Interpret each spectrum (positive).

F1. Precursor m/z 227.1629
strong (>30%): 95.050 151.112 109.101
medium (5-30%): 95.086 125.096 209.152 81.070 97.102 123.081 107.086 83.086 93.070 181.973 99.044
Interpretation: Likely formula C13H22O3 ([M+H]+, ion C13H23O3+). tR 4.2 min.
Assigned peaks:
  81.070 C6H9+
  83.086 C6H11+
  93.070 C7H9+
  95.050 C6H7O+
  95.086 C7H11+
  97.102 C7H13+
  99.044 C5H7O2+
  107.086 C8H11+
  109.101 C8H13+
  151.112 C10H15O+ loss of C3H8O2

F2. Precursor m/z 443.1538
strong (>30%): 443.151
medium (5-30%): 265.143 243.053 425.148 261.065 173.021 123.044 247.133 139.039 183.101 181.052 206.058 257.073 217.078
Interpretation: Small ions: 123.044 C7H7O2+. tR 1.6 min.

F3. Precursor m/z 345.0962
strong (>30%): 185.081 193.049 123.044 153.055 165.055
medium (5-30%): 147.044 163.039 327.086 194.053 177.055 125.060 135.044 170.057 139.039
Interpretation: Likely formula C18H16O7 ([M+H]+, ion C18H17O7+). tR 1.7 min.
Assigned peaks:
  123.044 C7H7O2+
  125.060 C7H9O2+
  135.044 C8H7O2+
  139.039 C7H7O3+
  147.044 C9H7O2+
  153.055 C8H9O3+
  163.039 C9H7O3+
  165.055 C9H9O3+
  177.055 C10H9O3+
  193.049 C10H9O4+
  327.086 C18H15O6+ loss of H2O

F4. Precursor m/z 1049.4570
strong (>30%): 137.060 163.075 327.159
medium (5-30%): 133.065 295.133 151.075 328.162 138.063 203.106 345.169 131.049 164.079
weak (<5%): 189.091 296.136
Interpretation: Ion formula probably C52H73O22+. tR 2.6 min.
Assigned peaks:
  131.049 C9H7O+
  133.065 C9H9O+
  137.060 C8H9O2+
  151.075 C9H11O2+
  163.075 C10H11O2+
  189.091 C12H13O2+
  203.106 C13H15O2+
  295.133 C19H19O3+
  327.159 C20H23O4+
  345.169 C20H25O5+
Chance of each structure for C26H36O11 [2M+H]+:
  Secoisolariciresinol monoglucoside, COc1cc(CC(CO)C(COC2OC(CO)C(O)C(O)C2O)Cc2ccc(O)c(OC)c2)ccc1O 0.30
  COc1cc(CC(CO)C(CO)Cc2ccc(OC3OC(CO)C(O)C(O)C3O)c(OC)c2)ccc1O 0.03
  something else 0.67

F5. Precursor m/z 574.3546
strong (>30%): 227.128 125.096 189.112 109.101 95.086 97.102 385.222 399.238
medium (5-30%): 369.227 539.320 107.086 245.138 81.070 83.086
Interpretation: Mass differences fit H2O + NH3 to 539.320. Small ions: 109.101 C8H13+, 107.086 C8H11+, 97.102 C7H13+, 95.086 C7H11+, 83.086 C6H11+, 81.070 C6H9+. Ranked ion formulas (unconfirmed): C33H52NO5S+ (score 0.09, explains 100%). tR 5.2 min.

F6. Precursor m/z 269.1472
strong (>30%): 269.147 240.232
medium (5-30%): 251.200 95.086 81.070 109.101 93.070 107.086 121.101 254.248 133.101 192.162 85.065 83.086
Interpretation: The ion is C11H22N2NaO4+. This ion alone may not settle the call. tR 4.3 min.

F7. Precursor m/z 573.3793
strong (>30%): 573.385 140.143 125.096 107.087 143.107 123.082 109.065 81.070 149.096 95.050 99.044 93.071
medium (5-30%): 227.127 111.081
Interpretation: Small ions: 140.143 C9H18N+, 111.081 C7H11O+, 109.065 C7H9O+, 99.044 C5H7O2+, 95.050 C6H7O+, 81.070 C6H9+. tR 4.1 min.

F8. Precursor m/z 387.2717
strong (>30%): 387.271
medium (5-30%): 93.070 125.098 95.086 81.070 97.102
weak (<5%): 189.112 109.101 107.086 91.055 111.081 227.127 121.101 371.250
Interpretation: Likely formula C19H40O6 ([M+Na]+, ion C19H40NaO6+). Class: Organooxygen compounds. This ion alone may not settle the call. tR 5.1 min.
Assigned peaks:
  81.070 C6H9+
  91.055 C7H7+
  93.070 C7H9+
  95.086 C7H11+
  97.102 C7H13+
  107.086 C8H11+
  109.101 C8H13+
  111.081 C7H11O+
  189.112 C9H17O4+
  387.271 C19H40NaO6+ precursor

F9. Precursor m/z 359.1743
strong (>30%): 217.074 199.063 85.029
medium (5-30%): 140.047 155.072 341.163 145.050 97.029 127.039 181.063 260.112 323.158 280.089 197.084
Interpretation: Small ions: 97.029 C5H5O2+, 85.029 C4H5O2+. tR 1.0 min.

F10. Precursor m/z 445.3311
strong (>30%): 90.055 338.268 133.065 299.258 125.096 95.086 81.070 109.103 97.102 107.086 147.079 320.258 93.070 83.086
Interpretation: Ion formula probably C28H45O4+. tR 4.6 min.
Assigned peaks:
  81.070 C6H9+
  83.086 C6H11+
  93.070 C7H9+
  95.086 C7H11+
  97.102 C7H13+
  107.086 C8H11+
  133.065 C9H9O+
  299.258 C18H35O3+

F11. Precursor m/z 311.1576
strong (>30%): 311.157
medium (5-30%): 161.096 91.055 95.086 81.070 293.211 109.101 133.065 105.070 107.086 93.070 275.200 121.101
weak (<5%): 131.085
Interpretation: Small ions: 131.085 C10H11+, 109.101 C8H13+, 107.086 C8H11+, 105.070 C8H9+, 95.086 C7H11+, 93.070 C7H9+, 91.055 C7H7+, 81.070 C6H9+. Often a marker: 91.055 (benzyl or tropylium); isomers are possible. tR 5.0 min.

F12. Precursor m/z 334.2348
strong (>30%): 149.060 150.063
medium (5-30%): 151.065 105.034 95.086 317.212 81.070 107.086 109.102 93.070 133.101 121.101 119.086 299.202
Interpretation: Small ions: 119.086 C9H11+, 109.102 C8H13+, 107.086 C8H11+, 95.086 C7H11+, 93.070 C7H9+, 81.070 C6H9+. tR 5.0 min.

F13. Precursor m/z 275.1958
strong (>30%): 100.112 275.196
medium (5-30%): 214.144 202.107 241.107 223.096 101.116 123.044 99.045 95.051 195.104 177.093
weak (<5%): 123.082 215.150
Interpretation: Ion formula probably C13H27N2O4+. Class: Carboxylic acids and derivatives. tR 1.6 min.
Assigned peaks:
  99.045 C5H7O2+
  100.112 C6H14N+
  123.044 C7H7O2+
  202.107 C9H16NO4+ loss of C4H11N
  214.144 C11H20NO3+ loss of C2H7NO
  275.196 C13H27N2O4+ precursor

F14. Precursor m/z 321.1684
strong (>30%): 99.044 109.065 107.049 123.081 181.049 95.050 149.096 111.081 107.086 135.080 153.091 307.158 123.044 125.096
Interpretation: Ion formula probably C18H25O5+. Possibly formed in the source. tR 2.8 min.
Assigned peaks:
  95.050 C6H7O+
  99.044 C5H7O2+
  107.049 C7H7O+
  107.086 C8H11+
  109.065 C7H9O+
  111.081 C7H11O+
  123.044 C7H7O2+
  153.091 C9H13O2+
  181.049 C9H9O4+

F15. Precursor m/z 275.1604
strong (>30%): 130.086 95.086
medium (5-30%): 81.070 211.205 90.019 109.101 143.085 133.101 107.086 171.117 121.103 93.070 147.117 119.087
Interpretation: The ion is C15H24NaO3+. This ion alone may not settle the call. tR 4.7 min.
Assigned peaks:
  81.070 C6H9+
  93.070 C7H9+
  95.086 C7H11+
  107.086 C8H11+
  109.101 C8H13+
  143.085 C11H11+
  147.117 C11H15+
  171.117 C13H15+

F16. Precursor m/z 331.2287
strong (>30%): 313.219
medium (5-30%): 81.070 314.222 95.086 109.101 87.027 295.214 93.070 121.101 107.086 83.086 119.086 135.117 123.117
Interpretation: Likely formula C18H34O3S ([M+H]+, ion C18H35O3S+). tR 4.9 min.
Assigned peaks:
  81.070 C6H9+
  83.086 C6H11+
  87.027 C4H7S+
  93.070 C7H9+
  95.086 C7H11+
  107.086 C8H11+
  109.101 C8H13+
  119.086 C9H11+
  123.117 C9H15+
  135.117 C10H15+
  313.219 C18H33O2S+ loss of H2O
Chance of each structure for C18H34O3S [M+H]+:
  O=C(O)CCCCCCCC1CCC(CCCCCCO)S1 (in silico) 0.07
  8-[3-[(2R)-2-hydroxyoctyl]thiiran-2-yl]octanoic acid, CCCCCCC(O)CC1SC1CCCCCCCC(=O)O 0.04
  something else 0.89

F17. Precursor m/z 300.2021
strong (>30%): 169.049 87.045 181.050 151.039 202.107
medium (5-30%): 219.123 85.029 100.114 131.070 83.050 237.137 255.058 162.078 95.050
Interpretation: Ion formula probably C12H30NO7+. This scan alone may not settle the call. tR 0.7 min.

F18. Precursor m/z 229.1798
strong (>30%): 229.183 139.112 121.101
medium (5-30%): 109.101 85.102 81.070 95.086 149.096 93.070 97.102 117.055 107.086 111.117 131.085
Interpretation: Ranked ion formulas (unconfirmed): C13H25O3+ (score 0.88, explains 93%). Under C13H25O3+: peaks explained: 139.112 C9H15O+, 131.085 C10H11+, 117.055 C5H9O3+, 111.117 C8H15+, 109.101 C8H13+, 107.086 C8H11+, 97.102 C7H13+, 95.086 C7H11+, 93.070 C7H9+, 85.102 C6H13+, 81.070 C6H9+. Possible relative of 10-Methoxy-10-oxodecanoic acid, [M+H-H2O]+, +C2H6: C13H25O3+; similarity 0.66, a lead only. tR 4.4 min.

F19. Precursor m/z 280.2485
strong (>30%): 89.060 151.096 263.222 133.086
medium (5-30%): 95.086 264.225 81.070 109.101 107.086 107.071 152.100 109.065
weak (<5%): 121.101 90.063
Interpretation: Tentatively 2-[2-(2-octoxyethoxy)ethoxy]ethanol, CCCCCCCCOCCOCCOCCO or a related isomer (C14H30O4, [M+NH4]+). Class: Organooxygen compounds. tR 4.8 min.
Assigned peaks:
  81.070 C6H9+
  95.086 C7H11+
  107.071 C4H11O3+
  107.086 C8H11+
  109.065 C7H9O+
  109.101 C8H13+
  151.096 C6H15O4+
  263.222 C14H31O4+ loss of NH3
Chance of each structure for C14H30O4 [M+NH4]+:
  2-[2-(2-octoxyethoxy)ethoxy]ethanol, CCCCCCCCOCCOCCOCCO 0.43
  something else 0.57

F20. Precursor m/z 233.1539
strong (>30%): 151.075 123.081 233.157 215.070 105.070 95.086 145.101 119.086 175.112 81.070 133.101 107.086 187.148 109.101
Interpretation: Mass differences fit CH2O2 to 187.148. Small ions: 145.101 C11H13+, 119.086 C9H11+, 109.101 C8H13+, 107.086 C8H11+, 105.070 C8H9+, 95.086 C7H11+, 81.070 C6H9+. tR 3.2 min.

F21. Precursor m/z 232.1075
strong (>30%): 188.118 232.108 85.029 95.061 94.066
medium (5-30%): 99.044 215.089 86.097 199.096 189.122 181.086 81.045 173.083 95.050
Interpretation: Ion formula probably C12H14N3O2+. The call may need more than this one scan. tR 0.7 min.
Assigned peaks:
  81.045 C4H5N2+
  85.029 C4H5O2+
  94.066 C6H8N+
  95.050 C6H7O+
  95.061 C5H7N2+
  99.044 C5H7O2+
  173.083 C11H11NO+•
  188.118 C11H14N3+ loss of CO2
  232.108 C12H14N3O2+ precursor

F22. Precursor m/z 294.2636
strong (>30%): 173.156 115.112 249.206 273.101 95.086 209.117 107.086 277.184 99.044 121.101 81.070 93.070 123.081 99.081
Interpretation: Ion formula probably C15H36NO4+. The call may need more than this one scan. tR 4.0 min.
Assigned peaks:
  81.070 C6H9+
  93.070 C7H9+
  95.086 C7H11+
  99.044 C5H7O2+
  99.081 C6H11O+
  107.086 C8H11+
  115.112 C7H15O+
  249.206 C13H29O4+ loss of C2H7N
Chance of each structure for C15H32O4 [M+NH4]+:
  2-[2-(2-nonoxyethoxy)ethoxy]ethanol, CCCCCCCCCOCCOCCOCCO 0.21
  2-[2-[2-(7-methyloctoxy)ethoxy]ethoxy]ethanol, CC(C)CCCCCCOCCOCCOCCO 0.03
  something else 0.76

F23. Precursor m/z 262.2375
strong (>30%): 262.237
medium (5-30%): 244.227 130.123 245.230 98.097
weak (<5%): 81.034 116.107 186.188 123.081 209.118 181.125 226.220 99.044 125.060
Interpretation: Likely formula C14H31NO3 ([M+H]+, ion C14H32NO3+). tR 1.8 min.
Assigned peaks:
  81.034 C5H5O+
  98.097 C6H12N+
  99.044 C5H7O2+
  116.107 C6H14NO+
  130.123 C7H16NO+
  244.227 C14H30NO2+ loss of H2O
  262.237 C14H32NO3+ precursor

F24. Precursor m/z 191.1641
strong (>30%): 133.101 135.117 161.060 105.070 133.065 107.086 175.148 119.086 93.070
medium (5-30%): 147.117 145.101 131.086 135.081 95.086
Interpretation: Ion formula probably C10H23O3+. The call may need more than this one scan. Some main peaks are unassigned, so the spectrum may be mixed. tR 3.5 min.

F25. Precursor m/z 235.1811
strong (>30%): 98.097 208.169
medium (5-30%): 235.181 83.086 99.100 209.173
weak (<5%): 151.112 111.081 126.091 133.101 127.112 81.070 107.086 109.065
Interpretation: Small ions: 98.097 C6H12N+, 83.086 C6H11+. Ranked ion formulas (unconfirmed): C14H23N2O+ (score 0.13, explains 86%). tR 4.3 min.

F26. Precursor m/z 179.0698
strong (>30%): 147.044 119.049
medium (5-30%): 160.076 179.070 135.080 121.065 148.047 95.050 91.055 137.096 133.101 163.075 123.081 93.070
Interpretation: Tentatively Methyl 4-hydroxycinnamate, COC(=O)C=Cc1ccc(O)cc1 or a related isomer (C10H10O3, [M+H]+). tR 1.7 min.
Assigned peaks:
  91.055 C7H7+ loss of C3H4O3
  93.070 C7H9+ loss of C3H2O3
  95.050 C6H7O+ loss of C4H4O2
  119.049 C8H7O+ loss of C2H4O2
  121.065 C8H9O+ loss of C2H2O2
  147.044 C9H7O2+ loss of CH4O
  179.070 C10H11O3+ precursor
Chance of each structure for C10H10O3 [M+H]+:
  Methyl 4-hydroxycinnamate, COC(=O)C=Cc1ccc(O)cc1 0.38
  Coniferyl aldehyde, COc1cc(C=CC=O)ccc1O 0.07
  something else 0.55

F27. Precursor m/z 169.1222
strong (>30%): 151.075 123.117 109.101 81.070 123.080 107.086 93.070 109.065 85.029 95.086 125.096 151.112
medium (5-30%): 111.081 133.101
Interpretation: The ion is C10H17O2+. tR 2.3 min.
Assigned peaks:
  81.070 C6H9+ loss of C4H8O2
  85.029 C4H5O2+ loss of C6H12
  93.070 C7H9+ loss of C3H8O2
  95.086 C7H11+ loss of C3H6O2
  107.086 C8H11+ loss of C2H6O2
  109.065 C7H9O+ loss of C3H8O
  109.101 C8H13+ loss of C2H4O2
  111.081 C7H11O+ loss of C3H6O
  123.117 C9H15+ loss of CH2O2
  151.112 C10H15O+ loss of H2O

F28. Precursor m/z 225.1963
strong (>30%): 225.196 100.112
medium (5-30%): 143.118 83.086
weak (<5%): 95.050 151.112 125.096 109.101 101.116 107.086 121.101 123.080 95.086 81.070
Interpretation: Likely Dicyclohexylurea, O=C(NC1CCCCC1)NC1CCCCC1 (C13H24N2O, [M+H]+). tR 4.2 min.
Assigned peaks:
  81.070 C6H9+
  83.086 C6H11+
  95.050 C6H7O+
  95.086 C7H11+
  100.112 C6H14N+
  107.086 C8H11+
  109.101 C8H13+
  143.118 C7H15N2O+ loss of C6H10
  151.112 C10H15O+ loss of C3H10N2
  225.196 C13H25N2O+ precursor
Chance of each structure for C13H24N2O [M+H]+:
  Dicyclohexylurea, O=C(NC1CCCCC1)NC1CCCCC1 0.79
  something else 0.21

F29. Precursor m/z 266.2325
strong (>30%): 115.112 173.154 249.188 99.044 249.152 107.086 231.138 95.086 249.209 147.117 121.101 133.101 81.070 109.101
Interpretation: Ion formula probably C13H32NO4+. This scan alone may not settle the call. tR 4.0 min.
Assigned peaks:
  81.070 C6H9+
  95.086 C7H11+
  99.044 C5H7O2+
  107.086 C8H11+
  109.101 C8H13+
  115.112 C7H15O+
  173.154 C10H21O2+ loss of C3H11NO2
Chance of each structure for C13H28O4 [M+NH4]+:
  Tri(propylene glycol) butyl ether, CCCCOCC(C)OCC(C)OCC(C)O 0.15
  something else 0.85

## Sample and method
Listed for the study as a whole: Homo sapiens, environmental samples
Mass spectrometer: Orbitrap (Q-Exactive)
Preparation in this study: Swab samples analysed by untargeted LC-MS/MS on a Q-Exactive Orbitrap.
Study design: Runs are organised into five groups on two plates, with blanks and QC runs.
Material: swab
